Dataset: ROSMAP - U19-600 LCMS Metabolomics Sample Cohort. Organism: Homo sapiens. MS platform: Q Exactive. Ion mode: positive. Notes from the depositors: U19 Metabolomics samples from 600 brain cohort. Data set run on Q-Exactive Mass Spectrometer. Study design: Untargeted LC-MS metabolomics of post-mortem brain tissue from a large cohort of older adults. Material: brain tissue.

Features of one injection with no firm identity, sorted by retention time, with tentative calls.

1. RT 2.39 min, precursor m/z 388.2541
372.231/4
371.228/16 <C16H35O9+ (loss of NH3)>
177.112/14 <C8H17O4+ from *CCOCCOCCOCCO>
134.089/4
133.086/58 <C6H13O3+ from *CCOCCOCCO>
90.064/5
89.060/100 <C4H9O2+ from *CCOCCO>
87.045/4
What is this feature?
Likely Octaethylene glycol, OCCOCCOCCOCCOCCOCCOCCOCCO (C16H34O9, [M+NH4]+). Likely class: Organooxygen compounds.
Ranked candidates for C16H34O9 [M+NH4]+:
Octaethylene glycol, OCCOCCOCCOCCOCCOCCOCCOCCO, p=90%
other, p=10%

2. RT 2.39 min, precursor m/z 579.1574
554.073/5
548.908/6
371.128/5
347.126/5
303.069/5
302.076/11
301.073/100
183.156/5
140.112/5
112.864/5
84.081/6 <C5H10N+>
84.045/6 <C4H6NO+>
72.081/10 <C4H10N+>
70.066/22 <C4H8N+>
Which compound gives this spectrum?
Best ion formula, uncertain: C24H28N8NaO4S2+.

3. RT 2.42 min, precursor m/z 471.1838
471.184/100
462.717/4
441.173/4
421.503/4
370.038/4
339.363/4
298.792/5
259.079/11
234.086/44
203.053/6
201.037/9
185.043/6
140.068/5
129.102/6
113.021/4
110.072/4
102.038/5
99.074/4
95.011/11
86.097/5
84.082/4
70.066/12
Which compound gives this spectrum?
Small ions: 129.102 C6H13N2O+, 86.097 C5H12N+.

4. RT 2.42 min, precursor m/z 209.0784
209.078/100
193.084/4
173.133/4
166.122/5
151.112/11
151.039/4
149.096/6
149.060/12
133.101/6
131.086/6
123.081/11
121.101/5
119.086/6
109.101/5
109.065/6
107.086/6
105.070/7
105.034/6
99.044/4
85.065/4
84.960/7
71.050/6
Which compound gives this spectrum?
Small ions: 151.039 C8H7O3+, 123.081 C8H11O+, 109.101 C8H13+, 109.065 C7H9O+, 107.086 C8H11+, 99.044 C5H7O2+, 85.065 C5H9O+.

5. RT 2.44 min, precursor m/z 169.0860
153.091/23
146.030/31
142.123/22
135.081/39
128.019/31
125.107/43
125.096/81 <C8H13O+ (loss of CO2)>
124.112/61
123.081/67 <C8H11O+ (loss of CH2O2)>
111.081/51 <C7H11O+ (loss of C2H2O2)>
111.044/30 <C6H7O2+ (loss of C3H6O)>
109.065/58 <C7H9O+ (loss of C2H4O2)>
107.086/100 <C8H11+ (loss of CH2O3)>
100.112/44
97.102/74 <C7H13+ (loss of C2O3)>
95.086/66 <C7H11+ (loss of C2H2O3)>
93.070/42 <C7H9+ (loss of C2H4O3)>
83.086/48 <C6H11+ (loss of C3H2O3)>
81.070/58 <C6H9+ (loss of C3H4O3)>
79.055/63 <C6H7+ (loss of C3H6O3)>
67.055/27 <C5H7+>
55.055/24 <C4H7+>
What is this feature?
Ion C9H13O3+, likely [M+H]+ of C9H12O3; structure open.

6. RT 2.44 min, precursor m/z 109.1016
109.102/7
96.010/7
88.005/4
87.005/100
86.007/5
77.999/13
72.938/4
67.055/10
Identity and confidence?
Ion formula C8H13+; adduct and structure open. A better scan would help confirm this. Much of the strong signal is not assigned to this ion.

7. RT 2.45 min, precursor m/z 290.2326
227.165/4
224.921/4
209.153/10 <C13H21O2+ (loss of C2H11NO2)>
176.029/3
169.086/8
167.107/4
153.091/4
151.825/4
144.110/4
143.107/39 <C8H15O2+>
127.075/5 <C7H11O2+>
125.116/10
125.096/10 <C8H13O+>
124.112/100
123.081/4
109.065/4
107.086/4 <C8H11+>
105.929/4
97.029/4 <C5H5O2+>
93.070/25 <C7H9+>
91.055/5 <C7H7+>
67.081/3
What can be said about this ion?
Best ion formula, uncertain: C15H32NO4+.

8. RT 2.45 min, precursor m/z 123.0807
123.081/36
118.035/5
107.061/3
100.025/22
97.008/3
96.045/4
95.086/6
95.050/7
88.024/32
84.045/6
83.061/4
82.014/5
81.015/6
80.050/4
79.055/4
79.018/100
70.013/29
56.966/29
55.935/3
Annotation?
Ion C8H11O+, likely [M+H]+ of C8H10O; structure open.

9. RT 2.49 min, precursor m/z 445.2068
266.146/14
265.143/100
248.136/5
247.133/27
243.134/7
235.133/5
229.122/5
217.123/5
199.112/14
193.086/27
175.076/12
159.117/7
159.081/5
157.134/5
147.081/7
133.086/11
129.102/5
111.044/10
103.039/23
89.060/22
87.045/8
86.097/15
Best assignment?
Mass differences fit C6H12O6 to 265.143. Small ions: 159.117 C12H15+, 157.134 C8H17N2O+, 147.081 C10H11O+, 133.086 C6H13O3+, 111.044 C6H7O2+, 103.039 C4H7O3+, 89.060 C4H9O2+, 87.045 C4H7O2+, 86.097 C5H12N+. Commonly read as 89.060 (polyethylene glycol unit), though other structures fit.

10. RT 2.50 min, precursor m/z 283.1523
283.151/100 <C13H24NaO5+ (precursor)>
265.142/20 <C13H22NaO4+ (loss of H2O)>
225.111/2 <C10H18NaO4+ (loss of C3H6O)>
210.026/2
187.111/3 <C13H15O+ (loss of H9NaO4)>
164.930/3
164.921/2
159.052/2
131.085/3 <C10H11+>
127.075/2 <C7H11O2+>
126.892/2
121.101/2 <C9H13+>
109.115/2
109.065/2 <C7H9O+>
101.060/2 <C5H9O2+>
99.044/5 <C5H7O2+>
96.121/2
95.050/3 <C6H7O+>
91.887/4
85.983/2
85.877/2
85.065/3 <C5H9O+>
Which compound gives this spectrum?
Best ion formula, uncertain: C13H24NaO5+. A better scan would help confirm this.

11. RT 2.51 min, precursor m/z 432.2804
415.253/8
177.112/13 <C8H17O4+ from *CCOCCOCCOCCO>
134.089/4
133.086/60 <C6H13O3+ from *CCOCCOCCO>
91.888/3
90.064/5
89.060/100 <C4H9O2+ from *CCOCCO>
87.045/4 <C4H7O2+>
Best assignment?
Likely Nonaethylene glycol, OCCOCCOCCOCCOCCOCCOCCOCCOCCO (C18H38O10, [M+NH4]+). Likely class: Organooxygen compounds.
Ranked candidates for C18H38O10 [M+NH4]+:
Nonaethylene glycol, OCCOCCOCCOCCOCCOCCOCCOCCOCCO, p=87%
other, p=13%

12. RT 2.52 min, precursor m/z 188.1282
171.121/10
171.102/7 <C9H15O3+ (loss of NH3)>
170.117/100 <C9H16NO2+ (loss of H2O)>
153.091/35 <C9H13O2+ (loss of H2O + NH3)>
152.107/20 <C9H14NO+ (loss of 2 H2O)>
142.123/22 <C8H16NO+ (loss of CH2O2)>
135.081/32 <C9H11O+ (loss of 2 H2O + NH3)>
125.096/47 <C8H13O+ (loss of CH5NO2)>
124.112/18 <C8H14N+ (loss of CH2O2 + H2O)>
111.081/14 <C7H11O+ (loss of C2H7NO2)>
109.101/6 <C8H13+ (loss of CH5NO3)>
108.089/4
107.086/47 <C8H11+ (loss of CH7NO3)>
97.102/32 <C7H13+ (loss of C2H5NO3)>
93.070/5 <C7H9+ (loss of C2H9NO3)>
86.061/6 <C4H8NO+>
83.086/19 <C6H11+>
79.055/13 <C6H7+>
72.081/4 <C4H10N+>
69.071/4 <C5H9+>
67.055/5 <C5H7+>
55.055/6 <C4H7+>
Annotation?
[M+H]+ of C9H17NO3; best candidate, uncertain: 9-amino-9-oxononanoic acid, NC(=O)CCCCCCCC(=O)O. Likely class: Fatty Acyls.
Ranked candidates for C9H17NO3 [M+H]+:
9-amino-9-oxononanoic acid, NC(=O)CCCCCCCC(=O)O, p=52%
8-amino-7-oxononanoic acid, CC(N)C(=O)CCCCCC(=O)O, p=7%
8-amino-2-methyl-8-oxooctanoic acid, CC(CCCCCC(N)=O)C(=O)O, p=5%
other, p=36%

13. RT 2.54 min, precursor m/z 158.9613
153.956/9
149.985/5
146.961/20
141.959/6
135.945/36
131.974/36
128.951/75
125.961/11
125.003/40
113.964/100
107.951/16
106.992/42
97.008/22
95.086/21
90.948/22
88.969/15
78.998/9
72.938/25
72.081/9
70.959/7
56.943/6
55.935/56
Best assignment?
Likely inorganic or metal-containing ion.

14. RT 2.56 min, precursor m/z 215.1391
173.137/4
172.133/41 <C9H18NO2+ (loss of HNCO)>
155.126/11
154.123/100 <C9H16NO+ (loss of CH3NO2)>
137.096/20 <C9H13O+ (loss of CH6N2O2)>
136.112/4
119.086/5 <C9H11+ (loss of CH8N2O3)>
109.101/25 <C8H13+>
95.086/4 <C7H11+>
69.071/6 <C5H9+>
67.055/7 <C5H7+>
56.050/12 <C3H6N+>
Annotation?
Likely Dethiobiotin, CC1NC(=O)NC1CCCCCC(=O)O (C10H18N2O3, [M+H]+).
Ranked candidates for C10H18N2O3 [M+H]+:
Dethiobiotin, CC1NC(=O)NC1CCCCCC(=O)O, p=78%
other, p=22%

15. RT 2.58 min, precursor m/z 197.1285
197.129/23 <C10H17N2O2+ (precursor)>
176.014/13
174.985/22
158.003/62
154.123/60 <C9H16NO+ (loss of HNCO)>
153.139/22 <C9H17N2+ (loss of CO2)>
137.096/100 <C9H13O+ (loss of CH4N2O)>
129.979/10
126.956/32
125.003/78
123.081/12 <C8H11O+ (loss of C2H6N2O)>
121.101/12 <C9H13+ (loss of CH4N2O2)>
119.086/13 <C9H11+ (loss of CH6N2O2)>
109.102/46 <C8H13+ (loss of C2H4N2O2)>
109.065/11 <C7H9O+ (loss of C3H8N2O)>
107.086/15 <C8H11+ (loss of C2H6N2O2)>
106.992/95
97.008/16
93.070/15 <C7H9+>
81.070/13 <C6H9+>
74.097/10 <C4H12N+>
67.055/28 <C5H7+>
Identity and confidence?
Best ion formula, uncertain: C10H17N2O2+.
